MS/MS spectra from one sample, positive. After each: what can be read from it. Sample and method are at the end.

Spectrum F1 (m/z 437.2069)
[84.0813, 6](C5H10N+)  [120.9274, 3]  [128.1071, 5](C7H14NO+)  [147.0439, 100](C9H7O2+)  [158.9143, 3]  [235.1432, 26](C13H19N2O2+)  [247.1437, 80](C14H19N2O2+)  [273.1588, 12](C16H21N2O2+)  [291.1698, 83](C16H23N2O3+)  [337.6550, 8]  [381.1777, 4]  [385.9802, 3]
Call: C25H29N2O5+; most likely C25H28N2O5 as [M+H]+. No structure assigned. (p = 0.72). Retention time: 322 s.

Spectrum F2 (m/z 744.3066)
[54.9815, 4]  [85.0288, 10](C4H5O2+)  [86.9832, 5]  [163.0386, 100]  [169.0487, 5](C8H9O4+)  [325.0906, 28](C15H17O8+)  [334.0939, 7](C16H16NO7+)  [428.0821, 7](C17H18NO12+)  [466.3927, 7]  [511.4597, 6]
Call: C34H50NO17+; most likely C34H46O17 as [M+NH4]+. No structure assigned. (p = 0.88). Retention time: 323 s.

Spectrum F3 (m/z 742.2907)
[153.0544, 100](C8H9O3+)  [163.0387, 40]  [169.0491, 30](C8H9O4+)  [181.0490, 16](C9H9O4+)  [223.0956, 4]  [225.1117, 100](C12H17O4+)  [237.1122, 17](C13H17O4+)  [255.1227, 5](C13H19O5+)  [307.0814, 4](C15H15O7+)  [321.0161, 4]  [325.0920, 20](C15H17O8+)  [398.2839, 4](C29H36N+)  [413.9843, 4]
Call: Tentative composition C34H48NO17+. This ion alone may not settle the call. (p = 0.52). Retention time: 328 s.

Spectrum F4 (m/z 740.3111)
[97.0289, 5](C5H5O2+)  [139.0385, 3]  [151.0387, 78](C8H7O3+)  [153.0542, 8](C8H9O3+)  [163.0387, 100]  [169.0491, 40](C8H9O4+)  [195.1011, 4](C11H15O3+)  [207.1012, 6](C12H15O3+)  [209.1162, 15]  [225.1117, 83](C12H17O4+)  [325.0912, 39](C15H17O8+)  [549.1959, 8](C27H33O12+)  [640.1617, 3]
Call: Tentative composition C35H50NO16+. (p = 0.51). Retention time: 329 s.

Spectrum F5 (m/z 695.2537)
[97.0290, 5](C5H5O2+)  [151.0387, 95](C8H7O3+)  [153.0543, 6](C8H9O3+)  [163.0387, 100]  [169.0493, 32](C8H9O4+)  [181.0494, 3]  [195.1020, 5](C11H15O3+)  [209.1170, 9](C12H17O3+)  [225.1115, 49](C12H17O4+)  [307.0812, 3]  [325.0916, 27](C15H17O8+)
Call: Tentative composition C33H43O16+. (p = 0.73). Retention time: 329 s.

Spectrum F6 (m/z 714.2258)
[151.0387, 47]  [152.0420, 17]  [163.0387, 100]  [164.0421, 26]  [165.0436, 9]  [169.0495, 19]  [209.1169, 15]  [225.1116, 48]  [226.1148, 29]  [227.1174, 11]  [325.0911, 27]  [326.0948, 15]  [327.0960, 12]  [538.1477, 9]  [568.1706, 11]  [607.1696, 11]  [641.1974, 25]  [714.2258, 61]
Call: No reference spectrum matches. No formula scored well. Neutral losses: C6H10O4 to 568.1706. Retention time: 329 s.

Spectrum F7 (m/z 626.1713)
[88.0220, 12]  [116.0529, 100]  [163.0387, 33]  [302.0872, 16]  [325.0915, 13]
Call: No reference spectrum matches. Formula candidates: C28H36NO11S2+ (score 0.09, explains 84%). Retention time: 335 s.

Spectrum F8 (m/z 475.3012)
[238.2517, 10]  [254.2477, 16](C16H32NO+)  [264.2320, 3]  [282.2443, 5](C17H32NO2+)  [300.2528, 100](C17H34NO3+)  [320.2589, 4]  [346.2582, 60](C18H36NO5+)  [366.2644, 9](C21H36NO4+)  [412.2689, 12](C22H38NO6+ (CH5NO2 lost))  [458.2723, 11]  [475.3009, 34](C23H43N2O8+ (precursor))
Call: Tentative composition C23H43N2O8+. (p = 0.51). Retention time: 350 s.

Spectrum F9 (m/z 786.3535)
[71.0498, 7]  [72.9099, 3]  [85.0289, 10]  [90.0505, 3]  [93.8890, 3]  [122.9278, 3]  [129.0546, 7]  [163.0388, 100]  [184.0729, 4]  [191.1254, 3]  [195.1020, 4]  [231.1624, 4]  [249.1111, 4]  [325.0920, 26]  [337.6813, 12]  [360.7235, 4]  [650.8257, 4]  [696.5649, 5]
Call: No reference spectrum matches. No formula scored well. Small ions: 85.0289 C4H5O2+, 71.0498 C4H7O+. Retention time: 372 s.

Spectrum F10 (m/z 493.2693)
[57.0342, 100](C3H5O+)  [57.0706, 7](C4H9+)  [113.0962, 35](C7H13O+)  [147.0439, 16](C9H7O2+)  [218.1165, 4]  [235.1438, 5](C13H19N2O2+)  [247.1435, 21](C14H19N2O2+)  [273.1594, 31](C16H21N2O2+)
Call: Tentative composition C29H37N2O5+. (p = 0.72). Retention time: 454 s.

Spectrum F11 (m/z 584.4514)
[81.0700, 3]  [89.0600, 6]  [102.0918, 6](C5H12NO+)  [123.1169, 19](C9H15+)  [145.0499, 4](C6H9O4+)  [256.9199, 4]  [280.7023, 4]  [283.2633, 16](C18H35O2+)  [300.2878, 4]  [300.7441, 3]  [337.6769, 4]  [340.3207, 100](C21H42NO2+)  [554.6827, 3]  [584.4515, 44](C33H62NO7+ (precursor))
Call: C33H62NO7+; most likely C33H61NO7 as [M+H]+. No structure assigned. Likely class: Fatty Acyls. (p = 0.89). Retention time: 456 s.
Candidates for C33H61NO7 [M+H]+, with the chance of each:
0.19 CCCCCCCCCCCCCCCC(=O)OCCN1C(C)(C)CC(OC(=O)CCC(=O)OCCO)CC1(C)C (in silico)
0.81 none of these

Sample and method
Sample origin: Hemigraphis
MS platform: Orbitrap Fusion
Material: flower
Setting: botanical garden, adult live plants
Project: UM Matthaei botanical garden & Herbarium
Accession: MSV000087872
